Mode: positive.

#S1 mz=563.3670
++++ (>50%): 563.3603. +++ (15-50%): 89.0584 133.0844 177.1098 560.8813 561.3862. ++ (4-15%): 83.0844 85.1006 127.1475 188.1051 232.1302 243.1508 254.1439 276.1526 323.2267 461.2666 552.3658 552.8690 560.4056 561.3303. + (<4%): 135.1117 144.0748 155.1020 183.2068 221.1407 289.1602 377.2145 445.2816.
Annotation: By mass alone: 135.1117 C5H15N2O2+, 127.1475 C9H19+, 85.1006 C6H13+, 83.0844 C6H11+. Elutes at 408 s.

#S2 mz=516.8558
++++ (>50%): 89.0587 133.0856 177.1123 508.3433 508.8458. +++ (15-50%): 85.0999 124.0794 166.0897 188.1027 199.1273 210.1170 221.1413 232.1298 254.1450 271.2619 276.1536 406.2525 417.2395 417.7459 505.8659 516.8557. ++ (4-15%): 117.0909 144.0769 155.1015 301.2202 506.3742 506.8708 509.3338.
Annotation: By mass alone: 117.0909 C6H13O2+, 89.0587 C4H9O2+. Commonly read as 89.0587 (polyethylene glycol unit), though other structures fit. Elutes at 409 s.

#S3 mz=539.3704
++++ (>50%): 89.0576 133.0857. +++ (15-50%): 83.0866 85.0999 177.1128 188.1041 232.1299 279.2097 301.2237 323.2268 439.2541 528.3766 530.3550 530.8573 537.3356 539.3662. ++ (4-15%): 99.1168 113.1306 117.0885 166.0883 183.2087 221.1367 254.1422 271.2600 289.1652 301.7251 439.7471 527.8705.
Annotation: By mass alone: 133.0857 C6H13O3+, 99.1168 C7H15+. Commonly read as 133.0857 (polyethylene glycol unit), though other structures fit. Elutes at 409 s.

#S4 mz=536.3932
++++ (>50%): 89.0588 133.0851 530.3572. +++ (15-50%): 177.1105 188.1059 [C12H14NO+] 254.1428 301.2179 527.8818 528.3871. ++ (4-15%): 97.1009 [C7H13+] 117.0943 131.0702 [C6H11O3+] 155.0977 161.1164 [C8H17O3+] 166.0909 221.1387 232.1296 274.1953 276.1662 279.1985 [C20H25N+•] 298.1642 [C15H24NO5+] 298.7445 315.2883 [C19H39O3+] 377.2202 [C21H31NO5+•] 439.2505 528.8746 530.8536 534.3361.
Annotation: Ion formula probably C31H54NO6+. Elutes at 409 s.

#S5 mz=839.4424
++++ (>50%): 839.4410 [C41H68NaO16+ precursor]. +++ (15-50%): 779.4220 [C41H63O14+ loss of H5NaO2] 837.4558. ++ (4-15%): 133.0849 [C6H13O3+] 187.1479 [C14H19+] 479.3127 [C29H44NaO4+] 539.3352 [C31H48NaO6+] 599.3560 [C33H52NaO8+] 659.3823 [C30H59O15+] 719.3971 778.4380 780.4284 835.4487 836.4735. + (<4%): 131.0820 213.1642 [C16H21+] 247.2149 255.2090 338.2934 419.2850 537.3518 [C32H50NaO5+] 657.3844 [C34H57O12+] 660.3784 717.4203 718.4109 720.4048 777.4246 781.4238.
Annotation: Ion formula probably C41H68NaO16+. This scan alone may not settle the call. Elutes at 409 s.

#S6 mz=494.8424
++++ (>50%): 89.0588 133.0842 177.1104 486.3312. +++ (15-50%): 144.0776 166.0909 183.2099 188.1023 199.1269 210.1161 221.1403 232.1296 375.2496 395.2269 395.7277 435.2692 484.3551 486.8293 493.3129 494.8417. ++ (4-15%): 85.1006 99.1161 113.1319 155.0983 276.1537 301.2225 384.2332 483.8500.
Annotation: By mass alone: 113.1319 C8H17+, 99.1161 C7H15+, 89.0588 C4H9O2+, 85.1006 C6H13+. Commonly read as 89.0588 (polyethylene glycol unit), though other structures fit. Elutes at 411 s.

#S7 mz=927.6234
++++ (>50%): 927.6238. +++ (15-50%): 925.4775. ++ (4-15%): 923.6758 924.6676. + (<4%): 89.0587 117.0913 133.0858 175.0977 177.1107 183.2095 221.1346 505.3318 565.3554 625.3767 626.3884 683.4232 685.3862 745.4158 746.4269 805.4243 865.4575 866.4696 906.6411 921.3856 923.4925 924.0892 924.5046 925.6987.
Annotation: By mass alone: 133.0858 C6H13O3+, 89.0587 C4H9O2+. Commonly read as 89.0587 (polyethylene glycol unit), though other structures fit. Elutes at 411 s.

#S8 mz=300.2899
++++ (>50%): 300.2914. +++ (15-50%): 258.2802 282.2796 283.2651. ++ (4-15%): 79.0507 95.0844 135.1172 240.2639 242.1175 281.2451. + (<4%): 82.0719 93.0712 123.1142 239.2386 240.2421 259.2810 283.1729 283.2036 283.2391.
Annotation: Losses from the precursor: H2O to 282.2796. By mass alone: 95.0844 C7H11+. Elutes at 411 s.

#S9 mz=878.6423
++++ (>50%): 878.6428 [C43H92NO16+ precursor]. ++ (4-15%): 89.0587 [C4H9O2+] 133.0856 [C6H13O3+] 177.1120 [C8H17O4+] 861.6154 [C43H89O16+ loss of NH3]. + (<4%): 85.1010 [C6H13+] 87.0418 90.0632 99.1151 115.0675 117.0896 131.0695 [C6H11O3+] 134.0875 141.1600 161.1180 183.2106 [C13H27+] 221.1415 [C13H19NO2+•] 227.2392 265.1636 [C12H25O6+] 271.2638 [C17H35O2+] 309.1945 315.2869 [C19H39O3+] 397.2464 455.9580 816.4464 862.6199 872.0531 876.3731.
Annotation: Ion formula probably C43H92NO16+. Elutes at 412 s.
Candidates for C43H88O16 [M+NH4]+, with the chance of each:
CCCCCCCCCCCCCOCCOCCOCCOCCOCCOCCOCCOCCOCCOCCOCCOCCOCCOCCOCCO 0.36
CC(C)CCCCCCCCCCOCCOCCOCCOCCOCCOCCOCCOCCOCCOCCOCCOCCOCCOCCOCCO 0.07
something else 0.57

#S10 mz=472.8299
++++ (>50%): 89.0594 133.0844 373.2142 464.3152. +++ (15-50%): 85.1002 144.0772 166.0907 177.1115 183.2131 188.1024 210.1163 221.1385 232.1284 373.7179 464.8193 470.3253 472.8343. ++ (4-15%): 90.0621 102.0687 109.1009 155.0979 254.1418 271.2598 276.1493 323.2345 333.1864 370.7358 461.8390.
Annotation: By mass alone: 109.1009 C8H13+, 89.0594 C4H9O2+, 85.1002 C6H13+. Commonly read as 89.0594 (polyethylene glycol unit), though other structures fit. Elutes at 412 s.

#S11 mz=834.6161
++++ (>50%): 834.6159 [C41H88NO15+ precursor]. +++ (15-50%): 89.0587 [C4H9O2+] 133.0852 [C6H13O3+]. ++ (4-15%): 177.1121 [C8H17O4+] 183.2095 [C13H27+] 817.5866 [C41H85O15+ loss of NH3]. + (<4%): 83.0823 85.1007 [C6H13+] 87.0429 [C4H7O2+] 97.0999 99.1154 117.0892 127.1486 [C9H19+] 175.0961 [C8H15O4+] 178.1102 221.1379 [C10H21O5+] 227.2331 265.1646 [C12H25O6+] 271.2637 [C17H35O2+] 479.3054 539.3338 599.3491 657.4092 697.4230 757.4283 779.4229 780.4365 818.5937.
Annotation: [M+NH4]+ of C41H84O15; a weak lead is CCCCCCCCCCCCCOCCOCCOCCOCCOCCOCCOCCOCCOCCOCCOCCOCCOCCOCCO or something close to it. Likely class: Organooxygen compounds. Elutes at 413 s.
Candidates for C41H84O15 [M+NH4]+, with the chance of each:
CCCCCCCCCCCCCOCCOCCOCCOCCOCCOCCOCCOCCOCCOCCOCCOCCOCCOCCO 0.37
CC(C)CCCCCCCCCCOCCOCCOCCOCCOCCOCCOCCOCCOCCOCCOCCOCCOCCOCCO 0.05
something else 0.58

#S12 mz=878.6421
++++ (>50%): 878.6439 [C43H92NO16+ precursor]. +++ (15-50%): 89.0585 133.0860 [C6H13O3+]. ++ (4-15%): 177.1108 [C8H17O4+] 861.6154 [C43H89O16+ loss of NH3]. + (<4%): 85.0991 87.0429 [C4H7O2+] 90.0627 97.1008 [C7H13+] 99.1159 [C7H15+] 111.1131 113.1349 117.0909 [C6H13O2+] 131.0711 134.0888 157.1034 161.1167 [C8H17O3+] 175.0957 [C8H15O4+] 183.2101 [C13H27+] 184.2187 219.1264 221.1377 [C10H21O5+] 265.1678 271.2619 [C17H35O2+] 309.1861 315.2858 819.4488 862.6183.
Annotation: Ion formula probably C43H92NO16+. Elutes at 413 s.
Candidates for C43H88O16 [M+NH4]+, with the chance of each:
CCCCCCCCCCCCCOCCOCCOCCOCCOCCOCCOCCOCCOCCOCCOCCOCCOCCOCCOCCO 0.36
CC(C)CCCCCCCCCCOCCOCCOCCOCCOCCOCCOCCOCCOCCOCCOCCOCCOCCOCCOCCO 0.07
something else 0.57

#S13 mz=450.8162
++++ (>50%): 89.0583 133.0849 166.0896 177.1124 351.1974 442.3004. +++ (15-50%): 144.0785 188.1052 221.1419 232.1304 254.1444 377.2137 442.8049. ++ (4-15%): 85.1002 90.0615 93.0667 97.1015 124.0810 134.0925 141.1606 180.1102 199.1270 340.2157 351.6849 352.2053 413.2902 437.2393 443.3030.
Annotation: By mass alone: 97.1015 C7H13+, 85.1002 C6H13+. Elutes at 413 s.

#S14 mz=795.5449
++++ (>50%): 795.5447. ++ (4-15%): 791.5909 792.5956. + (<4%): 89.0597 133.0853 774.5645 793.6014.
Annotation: Ion formula C39H80NaO14+; adduct and structure open. Another ion of the same compound would help confirm this. Elutes at 414 s.

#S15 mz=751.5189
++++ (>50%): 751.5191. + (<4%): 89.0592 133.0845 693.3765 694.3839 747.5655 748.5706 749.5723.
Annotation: Ion formula probably C37H76NaO13+. Another ion of the same compound would help confirm this. Elutes at 415 s.

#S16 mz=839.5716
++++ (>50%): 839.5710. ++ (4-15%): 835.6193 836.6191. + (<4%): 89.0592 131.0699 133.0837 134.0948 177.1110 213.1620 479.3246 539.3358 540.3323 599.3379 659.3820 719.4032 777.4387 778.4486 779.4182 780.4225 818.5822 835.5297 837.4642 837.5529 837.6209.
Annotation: Ion formula probably C41H84NaO15+. Another ion of the same compound would help confirm this. Elutes at 415 s.

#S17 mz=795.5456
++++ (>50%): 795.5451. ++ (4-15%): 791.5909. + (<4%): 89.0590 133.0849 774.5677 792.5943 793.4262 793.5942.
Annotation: Ion formula C39H80NaO14+; adduct and structure open. Another ion of the same compound would help confirm this. Elutes at 416 s.

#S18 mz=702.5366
++++ (>50%): 702.5374 [C35H76NO12+ precursor]. +++ (15-50%): 89.0590 [C4H9O2+] 133.0851 [C6H13O3+]. ++ (4-15%): 177.1114 [C8H17O4+] 685.5114 [C35H73O12+ loss of NH3] 686.5127. + (<4%): 85.1003 [C6H13+] 87.0438 [C4H7O2+] 90.0609 97.0998 99.1167 [C7H15+] 117.0919 125.1305 127.1453 131.0698 134.0879 141.1642 [C10H21+] 175.0967 178.1168 183.2098 [C13H27+] 221.1394 222.1418 227.2323 265.1642 [C12H25O6+] 271.2628 [C17H35O2+] 315.2900 [C19H39O3+] 503.3045 687.5106.
Annotation: [M+NH4]+ of C35H72O12; a weak lead is CCCCCCCCCCCCCOCCOCCOCCOCCOCCOCCOCCOCCOCCOCCOCCO or something close to it. Likely class: Organooxygen compounds. Elutes at 416 s.
Candidates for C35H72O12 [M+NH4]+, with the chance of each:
CCCCCCCCCCCCCOCCOCCOCCOCCOCCOCCOCCOCCOCCOCCOCCO 0.41
CC(C)CCCCCCCCCCOCCOCCOCCOCCOCCOCCOCCOCCOCCOCCOCCO 0.07
something else 0.52

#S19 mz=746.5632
++++ (>50%): 746.5624 [C37H80NO13+ precursor]. +++ (15-50%): 89.0588 [C4H9O2+] 133.0850 [C6H13O3+]. ++ (4-15%): 177.1104 729.5400 730.5406. + (<4%): 85.1000 [C6H13+] 87.0430 [C4H7O2+] 90.0632 99.1157 [C7H15+] 111.1159 [C8H15+] 117.0888 127.1494 134.0888 141.1640 [C10H21+] 175.0947 183.2101 [C13H27+] 221.1362 271.2648 309.1946 315.2791 316.2901 353.2173 [C16H33O8+] 547.3288 [C24H51O13+] 671.3996 672.4185 685.5123 731.5352.
Annotation: Ion C37H80NO13+, likely [M+NH4]+ of C37H76O13; structure open. This scan alone may not settle the call. Elutes at 416 s.
Candidates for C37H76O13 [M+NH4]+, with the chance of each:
CCCCCCCCCCCCCOCCOCCOCCOCCOCCOCCOCCOCCOCCOCCOCCOCCO 0.19
CC(C)CCCCCCCCCCOCCOCCOCCOCCOCCOCCOCCOCCOCCOCCOCCOCCO 0.06
something else 0.75

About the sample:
Organism or sample type: Homo sapiens
Mass spectrometer: maXis
Study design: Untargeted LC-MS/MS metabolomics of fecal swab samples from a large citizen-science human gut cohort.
Material: feces
Clinical group: unhealthy (not otherwise specified)
Extract: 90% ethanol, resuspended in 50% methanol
Data set: AmericanGut3K dataset
Accession: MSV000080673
